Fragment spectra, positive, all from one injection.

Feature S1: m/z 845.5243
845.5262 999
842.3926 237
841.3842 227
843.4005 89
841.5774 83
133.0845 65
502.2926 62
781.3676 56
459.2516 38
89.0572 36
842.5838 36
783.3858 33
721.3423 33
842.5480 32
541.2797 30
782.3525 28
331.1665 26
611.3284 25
Unassigned. Retention time: 358 s.

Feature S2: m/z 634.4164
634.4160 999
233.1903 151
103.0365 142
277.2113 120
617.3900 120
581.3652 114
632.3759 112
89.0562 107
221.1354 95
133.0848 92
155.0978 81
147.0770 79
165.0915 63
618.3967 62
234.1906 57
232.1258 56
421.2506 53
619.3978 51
Losses from the precursor: NH3 to 617.3900. Small ions: 165.0915 C10H13O2+. Retention time: 362 s.

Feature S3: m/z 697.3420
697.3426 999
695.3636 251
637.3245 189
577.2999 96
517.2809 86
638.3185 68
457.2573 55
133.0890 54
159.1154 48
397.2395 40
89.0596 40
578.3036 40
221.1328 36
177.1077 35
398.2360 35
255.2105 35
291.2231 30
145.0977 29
Tentative composition C33H54NaO14+. A better scan would help confirm this. Retention time: 363 s.

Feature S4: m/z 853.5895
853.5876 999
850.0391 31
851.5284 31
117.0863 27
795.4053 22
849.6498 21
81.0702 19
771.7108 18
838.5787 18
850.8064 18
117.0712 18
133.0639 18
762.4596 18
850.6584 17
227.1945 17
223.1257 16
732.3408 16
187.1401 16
Tentative composition C42H86NaO15+. Another ion of the same compound would help confirm this. Retention time: 363 s.

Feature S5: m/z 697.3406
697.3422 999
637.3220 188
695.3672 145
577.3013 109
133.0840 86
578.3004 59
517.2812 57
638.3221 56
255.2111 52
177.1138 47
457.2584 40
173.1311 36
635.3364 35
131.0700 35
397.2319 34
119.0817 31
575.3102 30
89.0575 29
Tentative composition C33H54NaO14+. A better scan would help confirm this. Confidence 0.76. Retention time: 363 s.
Peak assignments: 131.0700 C6H11O3+ | 173.1311 C13H17+ | 255.2111 C19H27+ | 397.2319 C23H34NaO4+ | 517.2812 C22H45O13+ | 577.3013 C31H45O10+ | 635.3364 C32H52NaO11+ (CH2O3 lost) | 638.3221 C31H51NaO12+• | 697.3422 C33H54NaO14+ precursor

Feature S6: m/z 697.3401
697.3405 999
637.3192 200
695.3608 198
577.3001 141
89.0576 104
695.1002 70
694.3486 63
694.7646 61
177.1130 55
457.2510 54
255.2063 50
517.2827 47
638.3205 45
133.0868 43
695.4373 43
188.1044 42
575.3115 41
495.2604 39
Tentative composition C33H54NaO14+. A better scan would help confirm this. Retention time: 364 s.

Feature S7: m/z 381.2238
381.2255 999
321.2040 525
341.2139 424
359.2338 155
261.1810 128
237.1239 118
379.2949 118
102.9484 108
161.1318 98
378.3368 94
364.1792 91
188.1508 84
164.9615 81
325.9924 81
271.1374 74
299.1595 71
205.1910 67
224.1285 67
Tentative composition C19H34NaO6+. A better scan would help confirm this. Retention time: 364 s.

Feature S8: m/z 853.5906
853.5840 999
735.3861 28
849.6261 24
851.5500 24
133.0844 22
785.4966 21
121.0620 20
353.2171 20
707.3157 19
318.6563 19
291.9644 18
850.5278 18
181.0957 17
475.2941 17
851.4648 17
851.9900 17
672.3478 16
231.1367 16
Tentative composition C42H86NaO15+. Another ion of the same compound would help confirm this. Retention time: 364 s.

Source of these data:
Species: Homo sapiens
Mass spectrometer: maXis impact HD
Preparation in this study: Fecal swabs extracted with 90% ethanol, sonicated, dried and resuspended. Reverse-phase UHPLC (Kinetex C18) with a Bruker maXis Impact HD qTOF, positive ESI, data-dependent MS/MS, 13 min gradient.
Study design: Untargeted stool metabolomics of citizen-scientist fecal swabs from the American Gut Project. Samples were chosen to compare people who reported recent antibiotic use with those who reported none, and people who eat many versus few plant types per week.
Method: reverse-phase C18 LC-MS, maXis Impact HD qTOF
Material: stool (fecal swab)
Extract: 90% ethanol-water
Data set: American Gut Phase 1 - Metabolomics
MassIVE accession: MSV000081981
